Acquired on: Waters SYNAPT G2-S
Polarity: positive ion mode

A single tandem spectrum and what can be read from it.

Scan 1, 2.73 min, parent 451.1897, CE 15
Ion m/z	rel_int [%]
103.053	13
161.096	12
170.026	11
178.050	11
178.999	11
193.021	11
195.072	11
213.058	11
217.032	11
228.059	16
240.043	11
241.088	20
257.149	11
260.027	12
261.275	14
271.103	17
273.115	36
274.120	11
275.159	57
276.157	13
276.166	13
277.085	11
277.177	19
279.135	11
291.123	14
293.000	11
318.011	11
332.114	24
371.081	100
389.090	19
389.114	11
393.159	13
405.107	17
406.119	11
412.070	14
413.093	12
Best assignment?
Composition C21H32NaO9+; not identified further. This scan alone may not settle the call. Some main peaks are unassigned, so the spectrum may be mixed.
